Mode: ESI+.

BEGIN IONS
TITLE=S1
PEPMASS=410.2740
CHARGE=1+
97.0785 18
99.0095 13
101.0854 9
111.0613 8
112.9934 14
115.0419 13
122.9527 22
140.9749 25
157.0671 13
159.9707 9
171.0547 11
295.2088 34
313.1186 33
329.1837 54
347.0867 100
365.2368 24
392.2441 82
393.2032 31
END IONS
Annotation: Tentative composition C19H40NO8+. A better scan would help confirm this. Much of the strong signal is not assigned to this ion. Eluted at 3.2 min.

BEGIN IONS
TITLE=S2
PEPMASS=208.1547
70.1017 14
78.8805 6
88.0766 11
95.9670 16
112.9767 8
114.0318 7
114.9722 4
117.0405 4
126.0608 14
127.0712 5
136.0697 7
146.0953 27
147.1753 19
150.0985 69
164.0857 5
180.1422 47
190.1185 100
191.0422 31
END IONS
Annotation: Tentative composition C9H22NO4+. A better scan would help confirm this. Much of the strong signal is not assigned to this ion. Eluted at 3.5 min.

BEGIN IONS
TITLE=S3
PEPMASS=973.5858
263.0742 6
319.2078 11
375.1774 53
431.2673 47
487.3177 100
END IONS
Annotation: Tentative composition C58H87O8P2+. A better scan would help confirm this. Eluted at 3.0 min.

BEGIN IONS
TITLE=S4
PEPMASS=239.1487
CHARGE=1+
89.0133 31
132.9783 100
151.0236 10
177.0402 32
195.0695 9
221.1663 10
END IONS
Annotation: Ion formula C10H23O6+; adduct and structure open. A better scan would help confirm this. Much of the strong signal is not assigned to this ion. Eluted at 3.0 min.

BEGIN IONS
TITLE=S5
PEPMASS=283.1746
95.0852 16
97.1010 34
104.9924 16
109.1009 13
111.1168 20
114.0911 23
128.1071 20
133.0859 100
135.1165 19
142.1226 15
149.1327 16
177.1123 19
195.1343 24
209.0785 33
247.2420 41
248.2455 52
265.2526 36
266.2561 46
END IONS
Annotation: Tentative composition C12H27O7+. A better scan would help confirm this. Eluted at 3.3 min.

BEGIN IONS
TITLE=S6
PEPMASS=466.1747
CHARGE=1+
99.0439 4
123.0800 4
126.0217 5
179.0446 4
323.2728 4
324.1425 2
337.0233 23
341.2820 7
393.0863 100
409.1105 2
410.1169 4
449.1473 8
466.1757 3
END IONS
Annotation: No formula scored well. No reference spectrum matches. Eluted at 3.0 min.

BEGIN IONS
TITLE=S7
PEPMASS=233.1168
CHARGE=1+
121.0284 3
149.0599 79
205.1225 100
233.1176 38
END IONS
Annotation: [M+H-H2O]+ of C14H18O4; a weak lead is 5-(4-ethoxyphenyl)-3-methyl-5-oxopentanoic acid, CCOc1ccc(C(=O)CC(C)CC(=O)O)cc1 or something close to it. (p = 0.52). Eluted at 3.2 min.
Ranked candidates for C14H18O4 [M+H-H2O]+: 5-(4-ethoxyphenyl)-3-methyl-5-oxopentanoic acid, CCOc1ccc(C(=O)CC(C)CC(=O)O)cc1 (29%); other (71%)
Peaks: 233.1176: C14H17O3+ (precursor); 205.1225: C13H17O2+ (loss of CO); 149.0599: C9H9O2+ (loss of C5H8O)

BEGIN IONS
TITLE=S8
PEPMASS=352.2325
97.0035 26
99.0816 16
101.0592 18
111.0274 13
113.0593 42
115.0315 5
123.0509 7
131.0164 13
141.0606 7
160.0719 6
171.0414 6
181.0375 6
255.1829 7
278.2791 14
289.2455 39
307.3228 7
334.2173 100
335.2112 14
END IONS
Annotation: Ion formula C16H34NO7+; adduct and structure open. A better scan would help confirm this. Eluted at 3.0 min.

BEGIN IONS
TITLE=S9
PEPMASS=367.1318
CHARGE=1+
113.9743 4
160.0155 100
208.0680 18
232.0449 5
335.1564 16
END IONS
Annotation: [M+H]+ of C17H22N2O5S; best candidate, uncertain: COC(=O)C(NC(=O)Cc1ccccc1)C1NC(C(=O)O)C(C)(C)S1. A better scan would help confirm this. (p = 0.67). Eluted at 3.0 min.
Ranked candidates for C17H22N2O5S [M+H]+: COC(=O)C(NC(=O)Cc1ccccc1)C1NC(C(=O)O)C(C)(C)S1 (67%); other (33%)

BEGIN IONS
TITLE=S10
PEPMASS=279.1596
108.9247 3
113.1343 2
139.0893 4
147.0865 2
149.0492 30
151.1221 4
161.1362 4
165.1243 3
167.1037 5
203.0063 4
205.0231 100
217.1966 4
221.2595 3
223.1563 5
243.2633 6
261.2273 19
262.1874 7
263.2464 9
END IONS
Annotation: Tentative composition C16H23O4+. A better scan would help confirm this. Much of the strong signal is not assigned to this ion. Eluted at 3.5 min.

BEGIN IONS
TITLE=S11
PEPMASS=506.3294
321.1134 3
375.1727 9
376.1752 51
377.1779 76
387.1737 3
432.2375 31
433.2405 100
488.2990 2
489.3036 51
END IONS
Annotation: Tentative composition C29H47NO4P+. What was isolated is the M+2 isotope of that ion. Eluted at 2.8 min.

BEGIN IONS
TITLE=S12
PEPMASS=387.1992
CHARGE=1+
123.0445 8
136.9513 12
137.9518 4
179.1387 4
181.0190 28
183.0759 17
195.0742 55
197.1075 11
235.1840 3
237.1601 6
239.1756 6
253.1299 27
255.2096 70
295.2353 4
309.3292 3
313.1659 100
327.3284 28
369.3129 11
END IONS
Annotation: Tentative composition C17H32NaO8+. A better scan would help confirm this. Much of the strong signal is not assigned to this ion. Eluted at 3.4 min.

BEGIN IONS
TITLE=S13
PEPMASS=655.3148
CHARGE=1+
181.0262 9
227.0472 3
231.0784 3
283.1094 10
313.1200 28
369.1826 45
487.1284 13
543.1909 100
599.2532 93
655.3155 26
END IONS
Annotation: Neutral losses: C4H8 to 599.2532. Candidate ion formulas, none certain: C40H44N2NaO5+ 0.25. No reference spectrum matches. Eluted at 2.9 min.

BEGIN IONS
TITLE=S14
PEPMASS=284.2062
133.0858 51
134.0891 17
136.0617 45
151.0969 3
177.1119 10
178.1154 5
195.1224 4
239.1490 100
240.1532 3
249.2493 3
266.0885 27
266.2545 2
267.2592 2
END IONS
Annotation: Tentative composition C12H30NO6+. (p = 0.66). Eluted at 3.1 min.
Peaks: 239.1490: C10H23O6+ (loss of C2H7N); 195.1224: C8H19O5+ (loss of C4H11NO); 133.0858: C6H13O3+ (loss of C6H17NO3)

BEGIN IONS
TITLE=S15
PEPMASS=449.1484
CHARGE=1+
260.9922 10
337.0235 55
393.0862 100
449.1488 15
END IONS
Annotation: Tentative composition C19H31O8P2+. A better scan would help confirm this. (p = 0.71). Eluted at 2.9 min.
Ranked candidates for C19H30O8P2 [M+H]+: CC(C)(C)c1ccc(OP2(=O)OCC3(COP(=O)(O)OC3)CO2)c(C(C)(C)C)c1 (32%); other (68%)
Peaks: 449.1488: C19H31O8P2+ (precursor); 393.0862: C15H23O8P2+ (loss of C4H8); 337.0235: C11H15O8P2+ (loss of C8H16); 260.9922: C5H11O8P2+ (loss of C14H20)

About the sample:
Organism: Homo sapiens
MS platform: LTQ Orbitrap Velos
Run details: method: lipidomics, positive mode; time: 7 hours; treatment: icMERS-CoV infection; material: Calu-3 2B4 cells
Title: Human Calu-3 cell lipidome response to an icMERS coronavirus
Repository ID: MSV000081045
